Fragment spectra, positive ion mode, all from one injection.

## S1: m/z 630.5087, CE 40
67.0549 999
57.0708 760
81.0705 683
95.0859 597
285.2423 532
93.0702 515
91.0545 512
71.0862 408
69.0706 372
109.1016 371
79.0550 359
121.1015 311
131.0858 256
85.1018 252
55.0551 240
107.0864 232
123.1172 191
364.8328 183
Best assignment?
Ion formula probably C39H68NO5+. Elutes at 478 s.
Assigned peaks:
  m/z 285.2423 C17H33O3+
  m/z 131.0858 C10H11+
  m/z 123.1172 C9H15+
  m/z 121.1015 C9H13+
  m/z 109.1016 C8H13+
  m/z 107.0864 C8H11+
  m/z 95.0859 C7H11+
  m/z 93.0702 C7H9+
  m/z 91.0545 C7H7+
  m/z 85.1018 C6H13+
  m/z 81.0705 C6H9+
  m/z 79.0550 C6H7+
  m/z 71.0862 C5H11+
  m/z 69.0706 C5H9+
  m/z 67.0549 C5H7+
  m/z 57.0708 C4H9+
  m/z 55.0551 C4H7+

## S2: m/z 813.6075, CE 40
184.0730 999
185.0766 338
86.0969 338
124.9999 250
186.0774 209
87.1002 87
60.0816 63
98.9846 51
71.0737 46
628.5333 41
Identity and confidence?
Ion formula probably C45H86N2O8P+. This ion alone may not settle the call. Estimated probability 0.80. Elutes at 474 s.
Assigned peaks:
  m/z 628.5333 C40H70NO4+ loss of C5H16NO4P
  m/z 184.0730 C5H15NO4P+
  m/z 124.9999 C2H6O4P+
  m/z 98.9846 H4O4P+
  m/z 86.0969 C5H12N+
  m/z 60.0816 C3H10N+

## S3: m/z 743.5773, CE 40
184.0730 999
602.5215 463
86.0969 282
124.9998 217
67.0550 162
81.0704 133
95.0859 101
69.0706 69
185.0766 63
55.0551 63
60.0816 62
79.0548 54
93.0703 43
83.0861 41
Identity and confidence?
Probably PC O-34:3, C42H80NO7P, as [M+H]+. What was isolated is the M+1 isotope of that ion. Estimated probability 0.82. The spectrum may be mixed. Elutes at 479 s.

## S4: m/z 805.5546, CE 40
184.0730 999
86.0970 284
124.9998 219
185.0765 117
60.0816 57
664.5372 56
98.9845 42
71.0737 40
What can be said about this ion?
Composition C46H79NO8P+; not identified further. What was isolated is the M+1 isotope of that ion. Estimated probability 0.98. The spectrum may be mixed. Elutes at 476 s.

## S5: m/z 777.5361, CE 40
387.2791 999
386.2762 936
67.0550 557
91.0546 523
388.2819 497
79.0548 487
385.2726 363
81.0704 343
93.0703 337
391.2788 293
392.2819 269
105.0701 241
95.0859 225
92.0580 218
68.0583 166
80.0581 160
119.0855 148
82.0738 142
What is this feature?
Small ions: 119.0855 C9H11+, 105.0701 C8H9+, 95.0859 C7H11+, 93.0703 C7H9+, 91.0546 C7H7+, 81.0704 C6H9+, 79.0548 C6H7+, 67.0550 C5H7+. The spectrum may be mixed. Elutes at 478 s.

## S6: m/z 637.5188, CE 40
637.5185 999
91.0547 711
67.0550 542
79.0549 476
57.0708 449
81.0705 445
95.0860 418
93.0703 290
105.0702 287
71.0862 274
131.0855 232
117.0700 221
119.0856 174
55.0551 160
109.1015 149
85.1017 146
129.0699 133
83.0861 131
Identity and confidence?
Ion formula probably C42H69O4+. Elutes at 473 s.
Assigned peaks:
  m/z 637.5185 precursor
  m/z 131.0855 C10H11+
  m/z 129.0699 C10H9+
  m/z 119.0856 C9H11+
  m/z 117.0700 C9H9+
  m/z 109.1015 C8H13+
  m/z 105.0702 C8H9+
  m/z 95.0860 C7H11+
  m/z 93.0703 C7H9+
  m/z 91.0547 C7H7+
  m/z 85.1017 C6H13+
  m/z 83.0861 C6H11+
  m/z 81.0705 C6H9+
  m/z 79.0549 C6H7+
  m/z 71.0862 C5H11+
  m/z 67.0550 C5H7+
  m/z 57.0708 C4H9+
  m/z 55.0551 C4H7+

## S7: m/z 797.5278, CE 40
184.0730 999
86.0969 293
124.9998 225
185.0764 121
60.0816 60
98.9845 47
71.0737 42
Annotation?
Small ions: 86.0969 C5H12N+, 60.0816 C3H10N+. The spectrum may be mixed. Elutes at 475 s.

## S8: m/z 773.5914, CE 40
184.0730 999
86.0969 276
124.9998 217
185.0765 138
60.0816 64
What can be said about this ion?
Ion formula probably C43H83NO8P+. Elutes at 477 s.

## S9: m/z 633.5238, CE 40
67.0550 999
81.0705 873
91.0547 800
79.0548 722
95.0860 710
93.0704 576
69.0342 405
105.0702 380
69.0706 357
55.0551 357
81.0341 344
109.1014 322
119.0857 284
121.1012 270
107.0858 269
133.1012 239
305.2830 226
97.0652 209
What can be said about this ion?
Formula candidates: C43H69O3+ (score 0.72, explains 100%). Top candidate: [M+H]+ of C43H68O3. Assuming C43H69O3+: peaks explained: 305.2830 C21H37O+, 133.1012 C10H13+, 121.1012 C9H13+, 119.0857 C9H11+, 109.1014 C8H13+, 107.0858 C8H11+, 105.0702 C8H9+, 97.0652 C6H9O+, 95.0860 C7H11+, 93.0704 C7H9+, 91.0547 C7H7+, 81.0705 C6H9+, 81.0341 C5H5O+, 79.0548 C6H7+, 69.0706 C5H9+, 69.0342 C4H5O+, 67.0550 C5H7+, 55.0551 C4H7+. Elutes at 472 s.

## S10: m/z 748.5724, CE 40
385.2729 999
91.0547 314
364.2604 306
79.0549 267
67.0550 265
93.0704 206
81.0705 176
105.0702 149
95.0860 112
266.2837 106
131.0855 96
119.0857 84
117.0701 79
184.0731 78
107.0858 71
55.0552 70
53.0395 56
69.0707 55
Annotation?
Formula candidates: C44H78NO8+ (score 0.56, explains 100%). Top candidate: [M+H]+ of C44H77NO8. Assuming C44H78NO8+: fragment formulas: 385.2729 C25H37O3+, 266.2837 C18H36N+, 131.0855 C10H11+, 119.0857 C9H11+, 117.0701 C9H9+, 107.0858 C8H11+, 105.0702 C8H9+, 95.0860 C7H11+, 93.0704 C7H9+, 91.0547 C7H7+, 81.0705 C6H9+, 79.0549 C6H7+, 69.0707 C5H9+, 67.0550 C5H7+, 55.0552 C4H7+, 53.0395 C4H5+. The spectrum may be mixed. Elutes at 476 s.

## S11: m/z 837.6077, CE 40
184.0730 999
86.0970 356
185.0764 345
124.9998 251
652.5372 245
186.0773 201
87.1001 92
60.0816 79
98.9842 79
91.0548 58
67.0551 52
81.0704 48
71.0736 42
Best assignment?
Ion formula probably C47H86N2O8P+. Elutes at 478 s.
Assigned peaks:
  m/z 184.0730 C5H15NO4P+
  m/z 124.9998 C2H6O4P+
  m/z 98.9842 H4O4P+
  m/z 91.0548 C7H7+
  m/z 86.0970 C5H12N+
  m/z 81.0704 C6H9+
  m/z 67.0551 C5H7+
  m/z 60.0816 C3H10N+

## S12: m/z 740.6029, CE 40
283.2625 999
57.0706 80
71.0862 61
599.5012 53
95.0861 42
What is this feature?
[M+NH4]+ of C43H78O8; probably CCCCCCCCCCCCCCCC(=O)OCCOCCOCCOCCOCCOCCOc1ccc(CCCCCCCCC)cc1 or a near isomer. Estimated probability 0.75. Elutes at 480 s.
Possible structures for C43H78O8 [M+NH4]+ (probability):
  CCCCCCCCCCCCCCCC(=O)OCCOCCOCCOCCOCCOCCOc1ccc(CCCCCCCCC)cc1 0.75
  none of these 0.25
Assigned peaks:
  m/z 283.2625 C18H35O2+
  m/z 95.0861 C7H11+
  m/z 71.0862 C5H11+
  m/z 57.0706 C4H9+

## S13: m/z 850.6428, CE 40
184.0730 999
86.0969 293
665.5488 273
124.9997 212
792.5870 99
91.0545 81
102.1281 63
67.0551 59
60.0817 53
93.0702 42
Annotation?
Small ions: 102.1281 C6H16N+, 91.0545 C7H7+, 86.0969 C5H12N+, 67.0551 C5H7+, 60.0817 C3H10N+. Elutes at 479 s.

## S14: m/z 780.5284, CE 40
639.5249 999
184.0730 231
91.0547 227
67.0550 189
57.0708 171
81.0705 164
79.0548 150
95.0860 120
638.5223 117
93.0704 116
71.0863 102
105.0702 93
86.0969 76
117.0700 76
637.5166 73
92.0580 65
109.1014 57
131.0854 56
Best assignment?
Tentatively the lipid PC O-34:3 (C42H80NO7P, [M+K]+). This ion alone may not settle the call. Estimated probability 0.55. The spectrum may be mixed. Elutes at 474 s.
Assigned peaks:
  m/z 131.0854 C10H11+
  m/z 117.0700 C9H9+
  m/z 109.1014 C8H13+
  m/z 105.0702 C8H9+
  m/z 95.0860 C7H11+
  m/z 93.0704 C7H9+
  m/z 91.0547 C7H7+
  m/z 86.0969 C5H12N+
  m/z 81.0705 C6H9+
  m/z 79.0548 C6H7+
  m/z 71.0863 C5H11+
  m/z 67.0550 C5H7+
  m/z 57.0708 C4H9+

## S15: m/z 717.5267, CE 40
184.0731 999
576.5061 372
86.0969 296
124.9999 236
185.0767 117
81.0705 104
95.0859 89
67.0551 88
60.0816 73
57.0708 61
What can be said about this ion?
Composition C39H75NO8P+; not identified further. What was isolated is the M+1 isotope of that ion. Estimated probability 0.97. Elutes at 476 s.

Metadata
Species: Mus musculus
MS platform: Thermo Q Exactive Plus Orbitrap
Study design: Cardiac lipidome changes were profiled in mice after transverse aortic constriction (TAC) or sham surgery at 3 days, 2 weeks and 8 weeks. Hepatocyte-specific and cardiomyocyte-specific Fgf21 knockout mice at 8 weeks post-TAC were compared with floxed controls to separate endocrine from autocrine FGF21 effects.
Sample: time: 2 weeks post-surgery; method: positive ion mode, reversed phase C18; treatment: sham surgery (control); genotype: Fgf21 floxed control (wild type); material: heart
Project: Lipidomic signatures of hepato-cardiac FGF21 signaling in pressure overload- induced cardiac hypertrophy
